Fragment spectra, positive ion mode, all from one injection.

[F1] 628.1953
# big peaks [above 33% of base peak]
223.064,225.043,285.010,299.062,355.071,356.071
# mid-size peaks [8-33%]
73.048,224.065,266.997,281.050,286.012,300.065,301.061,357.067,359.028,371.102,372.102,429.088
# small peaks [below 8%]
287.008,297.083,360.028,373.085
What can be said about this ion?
Likely siloxane background ion. Retention time: 9.5 min.

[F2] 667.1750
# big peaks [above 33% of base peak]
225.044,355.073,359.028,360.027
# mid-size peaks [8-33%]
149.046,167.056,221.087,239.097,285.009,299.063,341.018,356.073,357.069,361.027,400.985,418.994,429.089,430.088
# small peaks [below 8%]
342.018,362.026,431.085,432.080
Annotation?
Likely siloxane background ion. Retention time: 10.0 min.

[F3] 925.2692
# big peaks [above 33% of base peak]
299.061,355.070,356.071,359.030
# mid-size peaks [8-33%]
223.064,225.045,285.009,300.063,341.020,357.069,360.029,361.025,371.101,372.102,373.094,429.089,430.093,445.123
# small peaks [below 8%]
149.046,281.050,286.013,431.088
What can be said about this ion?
Likely siloxane background ion. Retention time: 11.4 min.

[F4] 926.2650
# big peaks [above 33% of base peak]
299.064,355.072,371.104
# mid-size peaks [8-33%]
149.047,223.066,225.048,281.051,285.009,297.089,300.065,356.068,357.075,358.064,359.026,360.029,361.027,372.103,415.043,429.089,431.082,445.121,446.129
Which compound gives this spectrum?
Likely siloxane background ion. Retention time: 11.4 min.

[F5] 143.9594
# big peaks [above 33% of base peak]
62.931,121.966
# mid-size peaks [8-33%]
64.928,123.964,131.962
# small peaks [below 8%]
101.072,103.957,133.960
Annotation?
Likely inorganic or metal-containing ion. Retention time: 11.6 min.

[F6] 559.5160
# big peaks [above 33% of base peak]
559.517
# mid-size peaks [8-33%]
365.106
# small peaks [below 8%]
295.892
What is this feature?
Ion formula C34H68N2NaO2+; adduct and structure open. Another ion of the same compound would help confirm this. Retention time: 11.9 min.

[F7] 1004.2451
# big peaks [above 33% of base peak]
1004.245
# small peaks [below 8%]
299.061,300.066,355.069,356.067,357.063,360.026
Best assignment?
Likely siloxane background ion. Retention time: 11.9 min.

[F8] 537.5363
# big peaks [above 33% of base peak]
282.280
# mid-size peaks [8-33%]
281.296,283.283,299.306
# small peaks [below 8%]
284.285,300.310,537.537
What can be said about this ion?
Tentatively N-[2-(hexadecanoylamino)ethyl]hexadecanamide, CCCCCCCCCCCCCCCC(=O)NCCNC(=O)CCCCCCCCCCCCCCC or a related isomer (C34H68N2O2, [M+H]+). Class: Fatty Acyls. Retention time: 12.0 min.
Structure candidates for C34H68N2O2 [M+H]+, most likely first: N-[2-(hexadecanoylamino)ethyl]hexadecanamide, CCCCCCCCCCCCCCCC(=O)NCCNC(=O)CCCCCCCCCCCCCCC 68%; other 32%
Peak assignments: 281.296: C18H37N2+; 282.280: C18H36NO+; 299.306: C18H39N2O+; 537.537: C34H69N2O2+ (precursor)

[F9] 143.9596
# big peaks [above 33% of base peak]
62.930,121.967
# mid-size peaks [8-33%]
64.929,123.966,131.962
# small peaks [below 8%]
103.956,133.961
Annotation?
Likely inorganic or metal-containing ion. Retention time: 12.1 min.

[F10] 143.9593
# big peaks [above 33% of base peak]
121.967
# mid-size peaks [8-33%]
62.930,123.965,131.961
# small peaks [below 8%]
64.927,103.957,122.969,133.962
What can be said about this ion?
Likely inorganic or metal-containing ion. Retention time: 12.5 min.

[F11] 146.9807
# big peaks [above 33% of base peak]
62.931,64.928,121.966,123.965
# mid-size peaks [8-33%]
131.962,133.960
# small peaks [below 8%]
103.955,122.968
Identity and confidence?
Likely inorganic or metal-containing ion. Retention time: 12.7 min.

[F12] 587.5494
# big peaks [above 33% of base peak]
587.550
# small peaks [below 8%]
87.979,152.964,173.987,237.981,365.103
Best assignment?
Ion formula C36H72N2NaO2+; adduct and structure open. Another ion of the same compound would help confirm this. Retention time: 13.0 min.

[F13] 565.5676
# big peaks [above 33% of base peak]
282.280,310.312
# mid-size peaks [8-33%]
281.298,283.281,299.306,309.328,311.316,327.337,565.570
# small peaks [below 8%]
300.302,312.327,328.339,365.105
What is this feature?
Tentatively N-[2-(hexadecanoylamino)ethyl]octadecanamide, CCCCCCCCCCCCCCCCCC(=O)NCCNC(=O)CCCCCCCCCCCCCCC or a related isomer (C36H72N2O2, [M+H]+). Class: Fatty Acyls. Retention time: 13.1 min.
Structure candidates for C36H72N2O2 [M+H]+, most likely first: N-[2-(hexadecanoylamino)ethyl]octadecanamide, CCCCCCCCCCCCCCCCCC(=O)NCCNC(=O)CCCCCCCCCCCCCCC 56%; other 44%
Peak assignments: 282.280: C18H36NO+; 299.306: C18H39N2O+; 309.328: C20H41N2+; 310.312: C20H40NO+; 327.337: C20H43N2O+; 565.570: C36H73N2O2+ (precursor)

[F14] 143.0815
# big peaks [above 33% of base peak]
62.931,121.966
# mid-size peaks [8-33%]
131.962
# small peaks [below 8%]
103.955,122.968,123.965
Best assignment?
Ion formula probably C6H11N2O2+. Some main peaks are unassigned, so the spectrum may be mixed. Retention time: 13.1 min.

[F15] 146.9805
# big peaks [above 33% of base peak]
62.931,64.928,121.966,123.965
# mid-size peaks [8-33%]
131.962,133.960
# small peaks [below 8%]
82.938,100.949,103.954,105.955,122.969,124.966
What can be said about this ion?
Likely inorganic or metal-containing ion. Retention time: 13.1 min.

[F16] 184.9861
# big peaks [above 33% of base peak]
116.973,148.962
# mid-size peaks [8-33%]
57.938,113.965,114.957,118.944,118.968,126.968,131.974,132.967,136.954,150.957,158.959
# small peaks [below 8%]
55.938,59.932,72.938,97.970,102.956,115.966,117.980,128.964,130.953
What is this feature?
Likely inorganic or metal-containing ion. Retention time: 13.2 min.

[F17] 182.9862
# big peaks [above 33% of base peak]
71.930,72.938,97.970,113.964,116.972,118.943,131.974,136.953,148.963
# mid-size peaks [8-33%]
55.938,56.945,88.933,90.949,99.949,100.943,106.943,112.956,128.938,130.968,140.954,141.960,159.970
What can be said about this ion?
Likely inorganic or metal-containing ion. Retention time: 13.3 min.

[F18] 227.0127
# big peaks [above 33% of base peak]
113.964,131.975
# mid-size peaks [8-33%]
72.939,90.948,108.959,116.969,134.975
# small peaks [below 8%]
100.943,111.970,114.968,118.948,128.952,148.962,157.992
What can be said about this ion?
Likely inorganic or metal-containing ion. Retention time: 13.5 min.

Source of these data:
Source given for the study: food metagenome
MS platform: maXis
Material: food and beverage
Extract: ethanol
Method: C18 RP-UHPLC, Bruker maXis Impact Q-TOF, positive mode LC-MS/MS
Project: Global Foodomics dataset 3500
